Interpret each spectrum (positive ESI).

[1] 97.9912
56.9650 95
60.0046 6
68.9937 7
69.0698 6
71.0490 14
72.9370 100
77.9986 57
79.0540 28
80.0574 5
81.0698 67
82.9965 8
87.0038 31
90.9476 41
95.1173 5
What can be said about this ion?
No confident formula. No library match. tR 7.6 min.

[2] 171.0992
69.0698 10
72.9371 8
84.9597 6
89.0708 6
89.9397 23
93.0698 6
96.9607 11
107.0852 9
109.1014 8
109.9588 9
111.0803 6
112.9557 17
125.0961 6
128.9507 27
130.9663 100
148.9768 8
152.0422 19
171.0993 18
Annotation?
Composition C7H16NaO3+; not identified further. Another ion of the same compound would help confirm this. Much of the strong signal is not assigned to this ion. tR 7.6 min.

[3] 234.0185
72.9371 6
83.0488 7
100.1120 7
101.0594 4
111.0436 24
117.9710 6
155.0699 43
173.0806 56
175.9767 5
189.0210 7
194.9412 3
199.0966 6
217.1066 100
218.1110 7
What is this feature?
Low-mass fragments fit 83.0488 C5H7O+. No confident formula. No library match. tR 7.6 min.

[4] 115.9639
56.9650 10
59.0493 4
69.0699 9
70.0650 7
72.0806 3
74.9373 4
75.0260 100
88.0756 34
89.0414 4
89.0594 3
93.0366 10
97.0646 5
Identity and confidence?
No confident formula. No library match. tR 7.6 min.

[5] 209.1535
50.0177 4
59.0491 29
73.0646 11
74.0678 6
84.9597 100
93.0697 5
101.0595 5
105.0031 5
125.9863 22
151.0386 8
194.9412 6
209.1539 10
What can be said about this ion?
Composition C13H21O2+; not identified further. A better scan would help confirm this. Much of the strong signal is not assigned to this ion. tR 7.6 min.

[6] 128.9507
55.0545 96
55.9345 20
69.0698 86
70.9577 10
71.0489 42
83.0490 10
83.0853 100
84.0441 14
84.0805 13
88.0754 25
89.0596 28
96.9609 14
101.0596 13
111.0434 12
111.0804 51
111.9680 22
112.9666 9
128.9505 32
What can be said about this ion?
No confident formula. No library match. tR 7.6 min.

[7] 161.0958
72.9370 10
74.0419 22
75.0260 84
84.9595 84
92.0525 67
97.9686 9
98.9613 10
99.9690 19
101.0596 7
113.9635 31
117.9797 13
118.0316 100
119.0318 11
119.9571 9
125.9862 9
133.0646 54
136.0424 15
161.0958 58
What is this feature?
Best ion formula, uncertain: C11H13O+. May be an in-source fragment. Much of the strong signal is not assigned to this ion. tR 7.6 min.

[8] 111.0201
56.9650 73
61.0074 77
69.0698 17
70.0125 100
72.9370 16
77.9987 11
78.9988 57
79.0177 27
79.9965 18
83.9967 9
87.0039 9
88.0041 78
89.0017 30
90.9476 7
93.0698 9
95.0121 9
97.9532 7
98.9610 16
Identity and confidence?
No confident formula. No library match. tR 7.6 min.

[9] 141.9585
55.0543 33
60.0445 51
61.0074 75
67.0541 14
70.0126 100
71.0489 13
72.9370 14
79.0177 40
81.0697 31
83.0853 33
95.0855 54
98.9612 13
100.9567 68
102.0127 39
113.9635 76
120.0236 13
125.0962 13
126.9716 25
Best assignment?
Probably not a sample metabolite as such: iron adduct ion, FeC3H4NO2+. A better scan would help confirm this. (p = 0.95). tR 7.6 min.

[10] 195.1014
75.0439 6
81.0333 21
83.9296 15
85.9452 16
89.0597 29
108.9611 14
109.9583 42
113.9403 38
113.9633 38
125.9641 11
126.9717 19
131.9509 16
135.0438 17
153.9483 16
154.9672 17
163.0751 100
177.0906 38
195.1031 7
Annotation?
C11H15O3+; most likely C11H14O3 as [M+H]+. No structure assigned. tR 7.6 min.

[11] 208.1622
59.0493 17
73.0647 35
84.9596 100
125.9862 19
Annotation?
Composition C10H23O4+; not identified further. What was isolated is the M+1 isotope of that ion. tR 7.6 min.

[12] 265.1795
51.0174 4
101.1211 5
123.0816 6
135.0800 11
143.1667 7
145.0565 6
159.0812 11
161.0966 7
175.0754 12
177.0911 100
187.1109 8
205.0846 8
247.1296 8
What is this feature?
Best ion formula, uncertain: C16H25O3+. (p = 0.86). tR 7.6 min.
Peak formulas, by exact mass: 135.0800 C9H11O+; 161.0966 C11H13O+; 177.0911 C11H13O2+ (C5H12O lost); 187.1109 C13H15O+ (C3H10O2 lost)

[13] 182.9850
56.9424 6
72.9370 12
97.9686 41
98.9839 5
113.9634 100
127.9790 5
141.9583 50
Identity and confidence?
Reads as inorganic or metal-containing ion. (p = 0.80). tR 7.7 min.

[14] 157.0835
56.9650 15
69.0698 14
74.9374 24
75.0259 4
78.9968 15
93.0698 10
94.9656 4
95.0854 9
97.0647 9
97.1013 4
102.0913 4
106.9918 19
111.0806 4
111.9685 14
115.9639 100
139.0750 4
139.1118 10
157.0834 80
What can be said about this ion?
Composition C6H14NaO3+; not identified further. Another ion of the same compound would help confirm this. Much of the strong signal is not assigned to this ion. tR 7.7 min.

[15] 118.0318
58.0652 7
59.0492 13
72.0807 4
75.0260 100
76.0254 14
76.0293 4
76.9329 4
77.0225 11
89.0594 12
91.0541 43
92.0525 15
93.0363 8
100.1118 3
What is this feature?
Probably not a sample metabolite as such: aluminium adduct ion, AlC2H7N2O2+. (p = 0.63). tR 7.7 min.

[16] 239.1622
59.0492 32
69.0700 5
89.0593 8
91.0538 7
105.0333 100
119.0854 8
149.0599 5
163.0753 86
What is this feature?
Low-mass fragments fit 119.0854 C9H11+, 91.0538 C7H7+, 89.0593 C4H9O2+, 69.0700 C5H9+, 59.0492 C3H7O+. No confident formula. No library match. tR 7.7 min.

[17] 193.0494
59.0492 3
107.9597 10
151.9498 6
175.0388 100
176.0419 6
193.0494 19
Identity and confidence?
Tentatively Methylenedioxycinnamic acid, O=C(O)C=Cc1ccc2c(c1)OCO2 or a related isomer (C10H8O4, [M+H]+). (p = 0.52). tR 7.7 min.
Possible structures for C10H8O4 [M+H]+ (probability): Methylenedioxycinnamic acid, O=C(O)C=Cc1ccc2c(c1)OCO2: 0.41; 5-methoxy-1-benzofuran-6-carboxylic acid, COc1cc2ccoc2cc1C(=O)O: 0.03; other: 0.56
Peak formulas, by exact mass: 175.0388 C10H7O3+ (H2O lost); 193.0494 C10H9O4+ precursor

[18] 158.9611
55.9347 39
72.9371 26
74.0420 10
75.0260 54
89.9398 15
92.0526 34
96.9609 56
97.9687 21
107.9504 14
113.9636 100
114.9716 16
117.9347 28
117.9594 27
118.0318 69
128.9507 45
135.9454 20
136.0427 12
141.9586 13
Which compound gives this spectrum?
Reads as inorganic or metal-containing ion. (p = 0.80). tR 7.7 min.

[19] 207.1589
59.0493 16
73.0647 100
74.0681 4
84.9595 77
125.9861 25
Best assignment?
C10H23O4+; most likely C10H22O4 as [M+H]+. No structure assigned. A better scan would help confirm this. (p = 0.89). tR 7.8 min.
Possible structures for C10H22O4 [M+H]+ (probability): COCC(C)OCC(C)OCC(C)O: 0.39; 2-[2-(2-methoxypropoxy)propoxy]propan-1-ol, COC(C)COC(C)COC(C)CO: 0.09; 2-[1-(1-methoxypropan-2-yloxy)propan-2-yloxy]propan-1-ol, COCC(C)OCC(C)OC(C)CO: 0.03; 1-[1-(2-methoxypropoxy)propan-2-yloxy]propan-2-ol, COC(C)COCC(C)OCC(C)O: 0.03; other: 0.46
Peak formulas, by exact mass: 59.0493 C3H7O+; 73.0647 C4H9O+

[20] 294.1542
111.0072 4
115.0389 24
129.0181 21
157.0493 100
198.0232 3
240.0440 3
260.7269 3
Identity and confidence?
Likely Triethyl citrate, CCOC(=O)CC(O)(CC(=O)OCC)C(=O)OCC (C12H20O7, [M+NH4]+). Class: Carboxylic acids and derivatives. (p = 0.86). tR 7.8 min.
Possible structures for C12H20O7 [M+NH4]+ (probability): Triethyl citrate, CCOC(=O)CC(O)(CC(=O)OCC)C(=O)OCC: 0.86; other: 0.14
Peak formulas, by exact mass: 111.0072 C5H3O3+; 115.0389 C5H7O3+; 129.0181 C5H5O4+; 157.0493 C7H9O4+

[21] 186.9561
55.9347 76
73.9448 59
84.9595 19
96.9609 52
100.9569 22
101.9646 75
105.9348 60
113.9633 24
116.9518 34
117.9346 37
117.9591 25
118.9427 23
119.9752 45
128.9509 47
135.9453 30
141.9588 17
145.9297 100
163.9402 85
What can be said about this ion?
Reads as inorganic or metal-containing ion. (p = 0.80). tR 7.8 min.

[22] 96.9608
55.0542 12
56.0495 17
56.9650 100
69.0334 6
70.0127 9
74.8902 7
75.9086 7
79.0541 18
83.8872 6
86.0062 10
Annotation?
No confident formula. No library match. tR 7.8 min.

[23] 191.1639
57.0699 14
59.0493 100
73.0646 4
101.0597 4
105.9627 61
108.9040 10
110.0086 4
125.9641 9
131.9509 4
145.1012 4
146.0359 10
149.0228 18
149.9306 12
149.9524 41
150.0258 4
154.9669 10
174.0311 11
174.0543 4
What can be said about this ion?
C10H23O3+; most likely C10H22O3 as [M+H]+. No structure assigned. Much of the strong signal is not assigned to this ion. tR 7.8 min.

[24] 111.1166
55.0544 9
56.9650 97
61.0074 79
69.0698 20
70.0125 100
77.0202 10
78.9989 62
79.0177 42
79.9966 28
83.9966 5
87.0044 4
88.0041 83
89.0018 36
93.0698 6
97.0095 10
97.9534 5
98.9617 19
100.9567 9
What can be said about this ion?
Best ion formula, uncertain: C8H15+. May be an in-source fragment. Much of the strong signal is not assigned to this ion. tR 7.8 min.

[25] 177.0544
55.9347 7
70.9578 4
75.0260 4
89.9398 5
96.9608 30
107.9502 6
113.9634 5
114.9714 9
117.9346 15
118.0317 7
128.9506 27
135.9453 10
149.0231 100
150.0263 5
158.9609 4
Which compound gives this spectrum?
[M+H-H2O]+ of C10H10O4; best candidate, uncertain: Monoethyl phthalate, CCOC(=O)c1ccccc1C(=O)O. (p = 0.52). tR 7.9 min.
Possible structures for C10H10O4 [M+H-H2O]+ (probability): Monoethyl phthalate, CCOC(=O)c1ccccc1C(=O)O: 0.52; other: 0.48
Peak formulas, by exact mass: 149.0231 C8H5O3+ (C2H4 lost)

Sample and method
The study covers: Aspergillaceae sp., Meruliaceae sp.
MS platform: Q Exactive Plus
Preparation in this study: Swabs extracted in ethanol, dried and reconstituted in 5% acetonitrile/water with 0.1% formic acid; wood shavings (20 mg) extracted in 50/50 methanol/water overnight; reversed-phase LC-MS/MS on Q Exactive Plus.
Sample metadata: material: surface swab of wetted wood coupon (microbial growth); extract: ethanol swab extract; method: reverse phase LC-MS/MS, Q Exactive Plus
Title: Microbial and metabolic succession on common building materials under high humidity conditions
